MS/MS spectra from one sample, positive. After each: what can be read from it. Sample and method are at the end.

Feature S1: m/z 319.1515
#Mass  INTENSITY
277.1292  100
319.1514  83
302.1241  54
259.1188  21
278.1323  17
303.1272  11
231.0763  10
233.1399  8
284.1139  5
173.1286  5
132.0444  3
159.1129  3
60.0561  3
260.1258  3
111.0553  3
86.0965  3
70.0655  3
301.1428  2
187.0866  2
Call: Tentative composition C14H19N6O3+. Retention time: 103 s.
Peak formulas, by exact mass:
  319.1514 precursor
  302.1241 C14H16N5O3+ loss of NH3
  284.1139 C14H14N5O2+ loss of H2O + NH3
  277.1292 C13H17N4O3+ loss of CH2N2
  259.1188 C13H15N4O2+ loss of CH4N2O
  233.1399 C12H17N4O+ loss of C2H2N2O2
  231.0763 C12H11N2O3+ loss of C2H8N4

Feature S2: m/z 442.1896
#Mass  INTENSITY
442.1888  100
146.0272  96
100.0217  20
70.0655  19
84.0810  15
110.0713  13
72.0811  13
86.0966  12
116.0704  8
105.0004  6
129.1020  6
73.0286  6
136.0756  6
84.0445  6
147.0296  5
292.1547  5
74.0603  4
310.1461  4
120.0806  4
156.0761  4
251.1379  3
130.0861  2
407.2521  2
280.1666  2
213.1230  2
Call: Low-mass fragments fit 116.0704 C5H10NO2+, 86.0966 C5H12N+, 84.0810 C5H10N+, 84.0445 C4H6NO+, 73.0286 C3H5O2+, 72.0811 C4H10N+, 70.0655 C4H8N+. Retention time: 103 s.

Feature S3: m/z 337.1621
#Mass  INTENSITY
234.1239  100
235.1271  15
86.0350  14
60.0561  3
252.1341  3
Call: Tentative composition C14H21N6O4+. This ion alone may not settle the call. Retention time: 104 s.
Peak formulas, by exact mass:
  234.1239 C12H16N3O2+

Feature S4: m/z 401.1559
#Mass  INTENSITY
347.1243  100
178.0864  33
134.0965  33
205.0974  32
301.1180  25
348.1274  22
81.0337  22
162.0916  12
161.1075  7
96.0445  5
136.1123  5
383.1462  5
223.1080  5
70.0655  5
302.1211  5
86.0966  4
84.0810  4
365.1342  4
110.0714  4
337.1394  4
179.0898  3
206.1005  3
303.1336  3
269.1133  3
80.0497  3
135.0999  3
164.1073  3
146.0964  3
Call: Precursor loses 3 H2O to 347.1243. Tentative formulas, best first: C17H25N2O9+ (score 0.76, explains 94%). The first would be C17H24N2O9 as [M+H]+. Assuming C17H25N2O9+: fragment formulas: 383.1462 C17H23N2O8+, 347.1243 C17H19N2O6+, 301.1180 C16H17N2O4+, 223.1080 C11H15N2O3+, 205.0974 C11H13N2O2+, 178.0864 C10H12NO2+, 162.0916 C10H12NO+, 161.1075 C10H13N2+, 136.1123 C9H14N+, 134.0965 C9H12N+, 96.0445 C5H6NO+, 86.0966 C5H12N+, 84.0810 C5H10N+, 81.0337 C5H5O+, 70.0655 C4H8N+. Retention time: 108 s.

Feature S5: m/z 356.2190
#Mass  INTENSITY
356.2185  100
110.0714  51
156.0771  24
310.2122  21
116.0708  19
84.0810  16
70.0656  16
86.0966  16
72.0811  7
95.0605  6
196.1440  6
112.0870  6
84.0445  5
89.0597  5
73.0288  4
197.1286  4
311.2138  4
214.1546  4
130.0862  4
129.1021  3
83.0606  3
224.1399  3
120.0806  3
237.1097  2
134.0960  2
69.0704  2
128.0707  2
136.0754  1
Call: Likely formula C17H29N3O5 ([M+H]+, ion C17H30N3O5+). Likely class: Carboxylic acids and derivatives. Retention time: 105 s.
Peak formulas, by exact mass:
  356.2185 precursor
  310.2122 C16H28N3O3+ loss of CH2O2
  224.1399 C11H18N3O2+
  214.1546 C10H20N3O2+
  197.1286 C10H17N2O2+
  196.1440 C10H18N3O+
  156.0771 C6H10N3O2+
  130.0862 C6H12NO2+
  129.1021 C6H13N2O+
  120.0806 C8H10N+
  116.0708 C5H10NO2+
  112.0870 C5H10N3+
  110.0714 C5H8N3+
  95.0605 C5H7N2+
  86.0966 C5H12N+
  84.0810 C5H10N+
  84.0445 C4H6NO+
  83.0606 C4H7N2+
  73.0288 C3H5O2+
  72.0811 C4H10N+
  70.0656 C4H8N+

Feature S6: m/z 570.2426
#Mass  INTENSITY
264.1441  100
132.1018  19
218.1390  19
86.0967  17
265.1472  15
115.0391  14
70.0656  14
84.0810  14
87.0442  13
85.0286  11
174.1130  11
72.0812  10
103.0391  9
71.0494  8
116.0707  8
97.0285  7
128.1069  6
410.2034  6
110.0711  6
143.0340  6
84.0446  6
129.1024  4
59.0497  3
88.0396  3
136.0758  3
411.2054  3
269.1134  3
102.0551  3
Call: Likely formula C23H39NO15 ([M+H]+, ion C23H40NO15+). Retention time: 106 s.
Peak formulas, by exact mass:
  410.2034 C17H32NO10+
  264.1441 C11H22NO6+
  218.1390 C10H20NO4+
  174.1130 C8H16NO3+
  143.0340 C6H7O4+
  132.1018 C6H14NO2+
  128.1069 C7H14NO+
  116.0707 C5H10NO2+
  115.0391 C5H7O3+
  103.0391 C4H7O3+
  97.0285 C5H5O2+
  87.0442 C4H7O2+
  86.0967 C5H12N+
  85.0286 C4H5O2+
  84.0810 C5H10N+
  84.0446 C4H6NO+
  72.0812 C4H10N+
  71.0494 C4H7O+
  70.0656 C4H8N+

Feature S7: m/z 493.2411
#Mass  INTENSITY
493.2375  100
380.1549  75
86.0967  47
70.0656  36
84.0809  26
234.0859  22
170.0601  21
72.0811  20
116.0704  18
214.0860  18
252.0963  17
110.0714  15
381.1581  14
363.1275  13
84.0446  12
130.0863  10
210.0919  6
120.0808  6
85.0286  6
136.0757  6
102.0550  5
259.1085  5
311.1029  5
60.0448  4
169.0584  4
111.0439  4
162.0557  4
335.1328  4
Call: Likely formula C20H34N6O7 ([M+Na]+, ion C20H34N6NaO7+). A better scan would help confirm this. Retention time: 106 s.
Peak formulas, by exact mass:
  493.2375 precursor
  363.1275 C14H20N4NaO6+
  311.1029 C17H15N2O4+
  252.0963 C9H15N3NaO4+
  234.0859 C9H13N3NaO3+
  214.0860 C13H12NO2+
  210.0919 C14H12NO+
  170.0601 C11H8NO+
  169.0584 C5H10N2NaO3+
  162.0557 C9H8NO2+
  136.0757 C8H10NO+
  130.0863 C6H12NO2+
  120.0808 C8H10N+
  116.0704 C5H10NO2+
  111.0439 C6H7O2+
  110.0714 C5H8N3+
  102.0550 C4H8NO2+
  86.0967 C5H12N+
  85.0286 C4H5O2+
  84.0809 C5H10N+
  84.0446 C4H6NO+
  72.0811 C4H10N+
  70.0656 C4H8N+
  60.0448 C2H6NO+

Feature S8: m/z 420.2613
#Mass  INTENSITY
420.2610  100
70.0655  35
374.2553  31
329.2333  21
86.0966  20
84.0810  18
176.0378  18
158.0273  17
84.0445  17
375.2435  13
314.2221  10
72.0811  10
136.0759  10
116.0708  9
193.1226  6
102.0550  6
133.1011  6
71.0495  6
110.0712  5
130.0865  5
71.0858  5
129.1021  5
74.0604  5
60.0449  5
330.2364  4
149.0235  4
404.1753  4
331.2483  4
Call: Precursor loses CH2O2 to 374.2553. Low-mass fragments fit 116.0708 C5H10NO2+, 110.0712 C5H8N3+, 102.0550 C4H8NO2+, 86.0966 C5H12N+, 84.0810 C5H10N+, 84.0445 C4H6NO+, 74.0604 C3H8NO+, 72.0811 C4H10N+, 71.0858 C5H11+, 71.0495 C4H7O+, 70.0655 C4H8N+, 60.0449 C2H6NO+. Tentative formulas, best first: C21H34N5O4+ (score 0.22, explains 89%). Retention time: 102 s.

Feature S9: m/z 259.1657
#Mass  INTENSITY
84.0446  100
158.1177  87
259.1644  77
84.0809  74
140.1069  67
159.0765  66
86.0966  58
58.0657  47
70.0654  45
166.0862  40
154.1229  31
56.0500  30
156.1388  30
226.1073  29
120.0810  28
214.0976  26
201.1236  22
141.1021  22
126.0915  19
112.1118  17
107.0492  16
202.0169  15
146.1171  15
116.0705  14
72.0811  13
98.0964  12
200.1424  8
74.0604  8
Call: Tentative composition C12H23N2O4+. Retention time: 103 s.
Peak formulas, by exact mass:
  259.1644 precursor
  201.1236 C9H17N2O3+ loss of C3H6O
  166.0862 C9H12NO2+ loss of C3H11NO2
  159.0765 C6H11N2O3+
  158.1177 C8H16NO2+
  156.1388 C9H18NO+
  154.1229 C9H16NO+
  146.1171 C7H16NO2+
  141.1021 C7H13N2O+
  140.1069 C8H14NO+
  126.0915 C7H12NO+
  120.0810 C8H10N+
  116.0705 C5H10NO2+
  112.1118 C7H14N+
  107.0492 C7H7O+
  98.0964 C6H12N+
  86.0966 C5H12N+
  84.0809 C5H10N+
  84.0446 C4H6NO+
  74.0604 C3H8NO+
  72.0811 C4H10N+
  70.0654 C4H8N+
  58.0657 C3H8N+
  56.0500 C3H6N+

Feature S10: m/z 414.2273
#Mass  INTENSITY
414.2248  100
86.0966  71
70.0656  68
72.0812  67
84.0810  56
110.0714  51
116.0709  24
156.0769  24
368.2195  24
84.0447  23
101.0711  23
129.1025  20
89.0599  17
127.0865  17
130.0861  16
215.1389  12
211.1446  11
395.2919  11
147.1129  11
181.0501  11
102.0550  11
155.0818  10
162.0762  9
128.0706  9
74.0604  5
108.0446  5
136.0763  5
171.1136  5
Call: Low-mass fragments fit 147.1129 C6H15N2O2+, 136.0763 C8H10NO+, 116.0709 C5H10NO2+, 102.0550 C4H8NO2+, 101.0711 C4H9N2O+, 89.0599 C4H9O2+, 86.0966 C5H12N+, 84.0810 C5H10N+, 84.0447 C4H6NO+, 74.0604 C3H8NO+, 72.0812 C4H10N+, 70.0656 C4H8N+. Retention time: 107 s.

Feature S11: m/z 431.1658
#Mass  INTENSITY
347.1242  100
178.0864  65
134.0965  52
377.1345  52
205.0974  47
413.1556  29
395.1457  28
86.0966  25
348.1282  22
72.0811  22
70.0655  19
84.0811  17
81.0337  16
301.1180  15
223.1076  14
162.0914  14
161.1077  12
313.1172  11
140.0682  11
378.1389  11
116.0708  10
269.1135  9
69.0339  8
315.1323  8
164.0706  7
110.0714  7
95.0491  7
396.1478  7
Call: Precursor loses H2O to 413.1556, 2 H2O to 395.1457, 3 H2O to 377.1345. Tentative formulas, best first: C18H27N2O10+ (score 0.72, explains 97%). The first would be C18H26N2O10 as [M+H]+. Assuming C18H27N2O10+: fragment formulas: 413.1556 C18H25N2O9+, 395.1457 C18H23N2O8+, 377.1345 C18H21N2O7+, 347.1242 C17H19N2O6+, 313.1172 C17H17N2O4+, 301.1180 C16H17N2O4+, 269.1135 C12H17N2O5+, 223.1076 C11H15N2O3+, 205.0974 C11H13N2O2+, 178.0864 C10H12NO2+, 164.0706 C9H10NO2+, 162.0914 C10H12NO+, 161.1077 C10H13N2+, 134.0965 C9H12N+, 116.0708 C5H10NO2+, 95.0491 C6H7O+, 86.0966 C5H12N+, 84.0811 C5H10N+, 81.0337 C5H5O+, 72.0811 C4H10N+, 70.0655 C4H8N+, 69.0339 C4H5O+. Retention time: 104 s.

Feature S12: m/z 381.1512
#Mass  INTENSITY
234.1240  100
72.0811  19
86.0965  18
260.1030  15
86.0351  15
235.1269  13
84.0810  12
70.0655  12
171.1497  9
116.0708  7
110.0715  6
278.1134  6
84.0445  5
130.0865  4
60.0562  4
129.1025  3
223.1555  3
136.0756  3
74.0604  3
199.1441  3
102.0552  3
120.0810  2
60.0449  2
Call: Low-mass fragments fit 171.1497 C9H19N2O+, 116.0708 C5H10NO2+, 86.0965 C5H12N+, 84.0810 C5H10N+, 84.0445 C4H6NO+, 72.0811 C4H10N+, 70.0655 C4H8N+. Retention time: 104 s.

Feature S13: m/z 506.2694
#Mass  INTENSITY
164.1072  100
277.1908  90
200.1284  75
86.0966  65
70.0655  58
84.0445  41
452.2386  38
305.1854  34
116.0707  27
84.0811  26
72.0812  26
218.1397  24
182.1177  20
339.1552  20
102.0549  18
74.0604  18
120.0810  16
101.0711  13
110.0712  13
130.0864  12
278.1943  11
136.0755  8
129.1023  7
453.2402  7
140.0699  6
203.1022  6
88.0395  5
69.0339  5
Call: Precursor loses 3 H2O to 452.2386. Low-mass fragments fit 120.0810 C8H10N+, 116.0707 C5H10NO2+, 110.0712 C5H8N3+, 102.0549 C4H8NO2+, 101.0711 C4H9N2O+, 88.0395 C3H6NO2+, 86.0966 C5H12N+, 84.0811 C5H10N+, 84.0445 C4H6NO+, 74.0604 C3H8NO+, 72.0812 C4H10N+, 70.0655 C4H8N+, 69.0339 C4H5O+. Retention time: 102 s.

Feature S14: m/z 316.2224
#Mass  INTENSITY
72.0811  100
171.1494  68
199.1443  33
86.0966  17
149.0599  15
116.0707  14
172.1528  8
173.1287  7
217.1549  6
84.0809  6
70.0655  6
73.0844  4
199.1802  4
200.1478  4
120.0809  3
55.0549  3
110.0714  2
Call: Likely CC(C)C(N)C(=O)NC(C(=O)NC(C(=O)O)C(C)C)C(C)C or a close isomer (C15H29N3O4, [M+H]+). Likely class: Polypeptides. Retention time: 102 s.
Structure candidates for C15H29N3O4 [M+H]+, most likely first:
  0.71 CC(C)C(N)C(=O)NC(C(=O)NC(C(=O)O)C(C)C)C(C)C
  0.29 not listed
Peak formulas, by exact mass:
  217.1549 C10H21N2O3+ loss of C5H9NO
  199.1443 C10H19N2O2+
  173.1287 C8H17N2O2+
  171.1494 C9H19N2O+
  149.0599 C9H9O2+
  116.0707 C5H10NO2+
  86.0966 C5H12N+
  84.0809 C5H10N+
  72.0811 C4H10N+
  70.0655 C4H8N+

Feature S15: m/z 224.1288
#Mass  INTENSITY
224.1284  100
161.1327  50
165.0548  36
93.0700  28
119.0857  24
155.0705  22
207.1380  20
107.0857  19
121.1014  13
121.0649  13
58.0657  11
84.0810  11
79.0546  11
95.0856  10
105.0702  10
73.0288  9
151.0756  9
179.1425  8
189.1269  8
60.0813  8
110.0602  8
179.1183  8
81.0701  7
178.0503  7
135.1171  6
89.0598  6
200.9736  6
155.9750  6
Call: Tentative composition C12H18NO3+. Retention time: 108 s.
Peak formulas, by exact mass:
  224.1284 precursor
  165.0548 C9H9O3+ loss of C3H9N
  155.0705 C8H11O3+ loss of C4H7N
  151.0756 C9H11O2+ loss of C3H7NO
  135.1171 C10H15+ loss of C2H3NO3
  121.0649 C8H9O+
  119.0857 C9H11+
  110.0602 C6H8NO+
  107.0857 C8H11+
  105.0702 C8H9+
  95.0856 C7H11+
  93.0700 C7H9+
  84.0810 C5H10N+
  81.0701 C6H9+
  79.0546 C6H7+
  73.0288 C3H5O2+
  60.0813 C3H10N+
  58.0657 C3H8N+

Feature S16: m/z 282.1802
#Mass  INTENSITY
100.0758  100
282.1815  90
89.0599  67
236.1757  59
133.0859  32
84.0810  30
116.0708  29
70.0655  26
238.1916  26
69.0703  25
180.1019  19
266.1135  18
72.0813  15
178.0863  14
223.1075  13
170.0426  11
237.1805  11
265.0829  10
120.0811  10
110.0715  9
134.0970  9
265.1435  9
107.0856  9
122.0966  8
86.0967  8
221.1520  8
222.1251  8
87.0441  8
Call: Likely formula C14H23N3O3 ([M+H]+, ion C14H24N3O3+). Retention time: 107 s.
Structure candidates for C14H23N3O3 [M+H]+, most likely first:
  0.14 His-C8:0, CCCCCCCC(=O)NC(Cc1ncc[nH]1)C(=O)O
  0.86 not listed
Peak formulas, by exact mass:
  282.1815 precursor
  238.1916 C13H24N3O+ loss of CO2
  236.1757 C13H22N3O+ loss of CH2O2
  223.1075 C11H15N2O3+ loss of C3H9N
  180.1019 C10H14NO2+
  178.0863 C10H12NO2+
  134.0970 C9H12N+
  122.0966 C8H12N+
  120.0811 C8H10N+
  116.0708 C5H10NO2+
  110.0715 C5H8N3+
  107.0856 C8H11+
  100.0758 C5H10NO+
  87.0441 C4H7O2+
  86.0967 C5H12N+
  84.0810 C5H10N+
  72.0813 C4H10N+
  70.0655 C4H8N+
  69.0703 C5H9+

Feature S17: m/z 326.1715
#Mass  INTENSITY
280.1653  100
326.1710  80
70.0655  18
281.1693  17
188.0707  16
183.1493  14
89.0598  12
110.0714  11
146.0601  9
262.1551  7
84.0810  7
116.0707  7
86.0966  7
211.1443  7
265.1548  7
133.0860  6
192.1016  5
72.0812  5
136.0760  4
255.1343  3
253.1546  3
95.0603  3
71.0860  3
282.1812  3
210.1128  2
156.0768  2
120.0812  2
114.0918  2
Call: Likely formula C15H23N3O5 ([M+H]+, ion C15H24N3O5+). Retention time: 104 s.
Peak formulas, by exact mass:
  326.1710 precursor
  280.1653 C14H22N3O3+ loss of CH2O2
  265.1548 C14H21N2O3+ loss of CH3NO2
  262.1551 C14H20N3O2+ loss of CH2O2 + H2O
  211.1443 C11H19N2O2+
  192.1016 C11H14NO2+
  183.1493 C10H19N2O+
  146.0601 C9H8NO+
  116.0707 C5H10NO2+
  110.0714 C5H8N3+
  89.0598 C4H9O2+
  86.0966 C5H12N+
  84.0810 C5H10N+
  72.0812 C4H10N+
  70.0655 C4H8N+

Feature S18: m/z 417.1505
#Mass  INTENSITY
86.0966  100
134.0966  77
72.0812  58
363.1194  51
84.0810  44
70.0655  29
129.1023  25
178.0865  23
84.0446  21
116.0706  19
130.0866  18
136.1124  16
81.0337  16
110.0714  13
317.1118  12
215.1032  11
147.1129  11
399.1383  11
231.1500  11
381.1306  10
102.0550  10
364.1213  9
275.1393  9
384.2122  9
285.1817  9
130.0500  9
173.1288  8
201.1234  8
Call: Precursor loses 3 H2O to 363.1194. Tentative formulas, best first: C17H25N2O10+ (score 0.80, explains 96%). The first would be C17H24N2O10 as [M+H]+. Assuming C17H25N2O10+: assigned ions: 399.1383 C17H23N2O9+, 381.1306 C17H21N2O8+, 363.1194 C17H19N2O7+, 285.1817 C14H25N2O4+, 275.1393 C15H19N2O3+, 231.1500 C14H19N2O+, 215.1032 C9H15N2O4+, 201.1234 C9H17N2O3+, 178.0865 C10H12NO2+, 173.1288 C8H17N2O2+, 147.1129 C6H15N2O2+, 136.1124 C9H14N+, 134.0966 C9H12N+, 130.0866 C6H12NO2+, 130.0500 C5H8NO3+, 129.1023 C6H13N2O+, 116.0706 C5H10NO2+, 102.0550 C4H8NO2+, 86.0966 C5H12N+, 84.0810 C5H10N+, 84.0446 C4H6NO+, 81.0337 C5H5O+, 72.0812 C4H10N+, 70.0655 C4H8N+. Retention time: 108 s.

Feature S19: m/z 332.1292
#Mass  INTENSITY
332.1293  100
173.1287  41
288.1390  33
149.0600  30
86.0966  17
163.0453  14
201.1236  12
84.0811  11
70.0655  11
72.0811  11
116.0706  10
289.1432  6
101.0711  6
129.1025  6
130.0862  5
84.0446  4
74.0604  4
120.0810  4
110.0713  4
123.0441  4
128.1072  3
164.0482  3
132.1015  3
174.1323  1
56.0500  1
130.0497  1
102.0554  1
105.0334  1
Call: Precursor loses CO2 to 288.1390. Low-mass fragments fit 120.0810 C8H10N+, 116.0706 C5H10NO2+, 101.0711 C4H9N2O+, 86.0966 C5H12N+, 84.0811 C5H10N+, 84.0446 C4H6NO+, 74.0604 C3H8NO+, 72.0811 C4H10N+, 70.0655 C4H8N+. Retention time: 105 s.

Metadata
Species: Mus musculus
Mass spectrometer: Q Exactive
Material: feces
Strain: C57BL/6N
Method: C18 UHPLC, Q Exactive, positive mode
Project: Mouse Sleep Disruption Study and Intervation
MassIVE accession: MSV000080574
